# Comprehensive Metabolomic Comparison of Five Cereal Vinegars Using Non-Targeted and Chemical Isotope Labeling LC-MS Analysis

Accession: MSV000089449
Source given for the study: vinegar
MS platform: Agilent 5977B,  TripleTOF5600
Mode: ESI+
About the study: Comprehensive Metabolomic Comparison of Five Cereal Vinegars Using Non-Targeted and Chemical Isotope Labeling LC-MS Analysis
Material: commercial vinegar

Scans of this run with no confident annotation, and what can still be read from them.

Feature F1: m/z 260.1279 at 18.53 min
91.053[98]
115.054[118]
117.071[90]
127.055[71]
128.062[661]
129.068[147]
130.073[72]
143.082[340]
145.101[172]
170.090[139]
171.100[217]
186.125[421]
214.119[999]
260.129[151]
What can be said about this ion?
Tentative composition C15H18NO3+. This scan alone may not settle the call.

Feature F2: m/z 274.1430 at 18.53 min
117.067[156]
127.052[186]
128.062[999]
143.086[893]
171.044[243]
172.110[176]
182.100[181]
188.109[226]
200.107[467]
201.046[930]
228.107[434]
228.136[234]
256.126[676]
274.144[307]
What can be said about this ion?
Tentative composition C16H20NO3+. Confidence 0.58.
Peaks: 274.144: C16H20NO3+ precursor | 200.107: C13H14NO+ (loss of C3H6O2) | 171.044: C11H7O2+ | 143.086: C11H11+ | 128.062: C10H8+•

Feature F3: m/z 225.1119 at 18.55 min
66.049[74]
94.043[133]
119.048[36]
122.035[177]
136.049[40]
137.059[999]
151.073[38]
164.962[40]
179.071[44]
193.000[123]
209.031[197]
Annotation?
Candidate ion formulas, none certain: C12H17O4+ (score 0.37, explains 34%).

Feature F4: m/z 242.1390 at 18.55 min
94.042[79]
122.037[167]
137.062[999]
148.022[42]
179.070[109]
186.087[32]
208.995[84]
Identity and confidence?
Ion formula C12H20NO4+; adduct and structure open. Another ion of the same compound would help confirm this. Some main peaks are unassigned, so the spectrum may be mixed.

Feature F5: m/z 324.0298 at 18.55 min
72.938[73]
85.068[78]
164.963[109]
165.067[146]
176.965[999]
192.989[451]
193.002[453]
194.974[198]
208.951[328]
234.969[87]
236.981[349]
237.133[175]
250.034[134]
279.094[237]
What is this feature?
Likely inorganic or metal-containing ion. Confidence 0.80.

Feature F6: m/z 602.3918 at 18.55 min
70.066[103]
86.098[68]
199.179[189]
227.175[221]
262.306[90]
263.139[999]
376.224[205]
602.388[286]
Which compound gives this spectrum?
Ion C32H52N5O6+, likely [M+H]+ of C32H51N5O6; structure open. Likely class: Polypeptides. Confidence 0.83.
Peaks: 602.388: C32H52N5O6+ precursor | 376.224: C20H30N3O4+ | 263.139: C14H19N2O3+ | 227.175: C12H23N2O2+ | 86.098: C5H12N+ | 70.066: C4H8N+

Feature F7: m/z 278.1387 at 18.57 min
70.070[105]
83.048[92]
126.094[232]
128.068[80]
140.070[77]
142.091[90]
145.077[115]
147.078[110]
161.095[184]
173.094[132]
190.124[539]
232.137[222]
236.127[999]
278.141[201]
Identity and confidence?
Candidate ion formulas, none certain: C15H20NO4+ (score 0.55, explains 31%). Top candidate: [M+H]+ of C15H19NO4. If C15H20NO4+: fragment formulas: 236.127 C13H18NO3+, 190.124 C12H16NO+, 83.048 C5H7O+.

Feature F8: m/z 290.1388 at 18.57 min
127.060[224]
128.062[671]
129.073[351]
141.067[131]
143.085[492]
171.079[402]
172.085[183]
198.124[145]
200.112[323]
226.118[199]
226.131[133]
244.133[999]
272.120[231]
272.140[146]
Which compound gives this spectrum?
Precursor loses CH2O2 to 244.133. Low-mass fragments fit 143.085 C11H11+.

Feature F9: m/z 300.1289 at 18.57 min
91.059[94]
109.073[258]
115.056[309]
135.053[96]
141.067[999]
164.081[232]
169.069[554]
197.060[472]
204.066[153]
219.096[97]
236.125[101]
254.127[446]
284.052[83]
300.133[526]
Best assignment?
Unknown.

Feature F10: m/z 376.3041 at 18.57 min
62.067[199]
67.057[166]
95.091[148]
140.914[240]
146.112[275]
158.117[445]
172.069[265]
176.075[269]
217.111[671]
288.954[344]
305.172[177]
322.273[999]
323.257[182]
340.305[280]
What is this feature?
Tentative composition C20H42NO5+. This scan alone may not settle the call.

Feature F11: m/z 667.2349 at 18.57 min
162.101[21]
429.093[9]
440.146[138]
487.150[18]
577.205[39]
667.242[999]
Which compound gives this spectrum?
Candidate ion formulas, none certain: C33H40NaO13+ (score 0.10, explains 100%).

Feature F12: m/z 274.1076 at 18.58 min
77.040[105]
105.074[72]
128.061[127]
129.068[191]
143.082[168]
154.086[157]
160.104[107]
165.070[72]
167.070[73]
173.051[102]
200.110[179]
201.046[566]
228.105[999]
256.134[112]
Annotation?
Ion C15H16NO4+, likely [M+H]+ of C15H15NO4; structure open.

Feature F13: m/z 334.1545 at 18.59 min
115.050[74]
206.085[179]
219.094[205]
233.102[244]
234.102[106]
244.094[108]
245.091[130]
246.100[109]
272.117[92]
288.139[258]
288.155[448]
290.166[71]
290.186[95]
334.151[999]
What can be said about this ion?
Precursor loses CO2 to 290.166. Low-mass fragments fit 115.050 C4H7N2O2+.

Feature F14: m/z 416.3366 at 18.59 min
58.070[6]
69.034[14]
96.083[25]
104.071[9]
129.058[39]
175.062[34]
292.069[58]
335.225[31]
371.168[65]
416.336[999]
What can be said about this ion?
Low-mass fragments fit 104.071 C4H10NO2+, 69.034 C4H5O+.

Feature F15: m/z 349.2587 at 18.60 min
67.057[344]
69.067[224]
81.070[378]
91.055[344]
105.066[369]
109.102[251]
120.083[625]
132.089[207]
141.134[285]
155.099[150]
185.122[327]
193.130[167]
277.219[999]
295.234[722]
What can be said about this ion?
Low-mass fragments fit 109.102 C8H13+, 91.055 C7H7+, 81.070 C6H9+.

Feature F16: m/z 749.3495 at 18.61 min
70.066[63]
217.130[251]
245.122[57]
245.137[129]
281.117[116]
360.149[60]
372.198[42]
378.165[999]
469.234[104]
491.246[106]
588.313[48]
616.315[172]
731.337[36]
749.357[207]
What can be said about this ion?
Low-mass fragments fit 70.066 C4H8N+.

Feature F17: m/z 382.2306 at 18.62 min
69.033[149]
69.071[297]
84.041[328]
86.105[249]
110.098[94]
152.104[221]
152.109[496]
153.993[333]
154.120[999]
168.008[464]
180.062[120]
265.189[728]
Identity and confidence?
Low-mass fragments fit 110.098 C7H12N+, 69.071 C5H9+.

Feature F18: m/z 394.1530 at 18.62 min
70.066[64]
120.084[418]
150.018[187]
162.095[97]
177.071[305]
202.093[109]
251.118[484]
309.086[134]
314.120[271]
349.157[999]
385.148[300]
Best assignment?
Candidate ion formulas, none certain: C16H28NO8S+ (score 0.14, explains 78%). Low-mass fragments fit 70.066 C4H8N+.

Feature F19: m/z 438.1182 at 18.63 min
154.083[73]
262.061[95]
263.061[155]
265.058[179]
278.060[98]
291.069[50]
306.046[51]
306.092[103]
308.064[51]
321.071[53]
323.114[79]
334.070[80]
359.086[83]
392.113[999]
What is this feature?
Candidate ion formulas, none certain: C15H24N3O10S+ (score 0.15, explains 100%). Precursor loses CH2O2 to 392.113.

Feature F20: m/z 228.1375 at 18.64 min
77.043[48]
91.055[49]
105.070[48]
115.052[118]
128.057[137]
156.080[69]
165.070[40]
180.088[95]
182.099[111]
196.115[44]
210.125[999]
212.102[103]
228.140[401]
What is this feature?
Tentative composition C15H18NO+.

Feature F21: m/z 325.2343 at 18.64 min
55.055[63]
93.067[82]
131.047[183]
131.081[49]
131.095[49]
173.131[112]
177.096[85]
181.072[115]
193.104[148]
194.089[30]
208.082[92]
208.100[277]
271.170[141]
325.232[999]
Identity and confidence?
Low-mass fragments fit 55.055 C4H7+.

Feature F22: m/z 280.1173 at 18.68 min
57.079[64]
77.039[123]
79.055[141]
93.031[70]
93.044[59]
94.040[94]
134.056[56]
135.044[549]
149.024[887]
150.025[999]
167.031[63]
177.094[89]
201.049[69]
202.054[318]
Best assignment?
Ion formula C14H18NO5+; adduct and structure open. Confidence 0.98.
Peaks: 149.024: C8H5O3+ | 135.044: C8H7O2+ | 79.055: C6H7+ | 77.039: C6H5+

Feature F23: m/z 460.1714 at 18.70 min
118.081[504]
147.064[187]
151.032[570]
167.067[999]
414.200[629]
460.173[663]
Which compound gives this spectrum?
Candidate ion formulas, none certain: C23H30N3O3S2+ (score 0.12, explains 100%).

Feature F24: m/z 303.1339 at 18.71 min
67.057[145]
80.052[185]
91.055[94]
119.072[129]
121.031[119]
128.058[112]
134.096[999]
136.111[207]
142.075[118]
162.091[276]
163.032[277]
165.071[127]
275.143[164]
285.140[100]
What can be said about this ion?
Low-mass fragments fit 134.096 C9H12N+, 91.055 C7H7+.

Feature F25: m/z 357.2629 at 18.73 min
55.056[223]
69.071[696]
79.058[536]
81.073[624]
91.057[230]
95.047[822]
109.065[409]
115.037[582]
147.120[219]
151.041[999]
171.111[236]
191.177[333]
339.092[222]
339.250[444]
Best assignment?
Tentative composition C20H37O5+. Some main peaks are unassigned, so the spectrum may be mixed.

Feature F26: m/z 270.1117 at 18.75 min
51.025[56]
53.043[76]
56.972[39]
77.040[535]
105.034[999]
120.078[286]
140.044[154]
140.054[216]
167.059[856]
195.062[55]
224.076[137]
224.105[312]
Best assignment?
[M+H]+ of C16H15NO3; best candidate, uncertain: N-Benzoyl-l-phenylalanine, O=C(NC(Cc1ccccc1)C(=O)O)c1ccccc1. Confidence 0.55.
Peaks: 167.059: C8H9NO3+• | 105.034: C7H5O+ | 77.040: C6H5+
Ranked candidates for C16H15NO3 [M+H]+: N-Benzoyl-l-phenylalanine, O=C(NC(Cc1ccccc1)C(=O)O)c1ccccc1: 0.55 | not listed: 0.45

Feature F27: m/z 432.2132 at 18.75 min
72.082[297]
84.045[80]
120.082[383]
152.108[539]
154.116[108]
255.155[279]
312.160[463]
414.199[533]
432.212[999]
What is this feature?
Low-mass fragments fit 152.108 C9H14NO+, 120.082 C8H10N+, 84.045 C4H6NO+, 72.082 C4H10N+.

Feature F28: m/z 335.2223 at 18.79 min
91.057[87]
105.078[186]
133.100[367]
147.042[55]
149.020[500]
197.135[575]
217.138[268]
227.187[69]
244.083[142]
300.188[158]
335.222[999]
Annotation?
Tentative composition C20H31O4+. This scan alone may not settle the call.

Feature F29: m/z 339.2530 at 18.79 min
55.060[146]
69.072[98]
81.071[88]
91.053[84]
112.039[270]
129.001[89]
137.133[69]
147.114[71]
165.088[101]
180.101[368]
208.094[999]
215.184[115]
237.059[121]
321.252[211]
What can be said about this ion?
Tentative composition C20H35O4+. This scan alone may not settle the call. Some main peaks are unassigned, so the spectrum may be mixed.
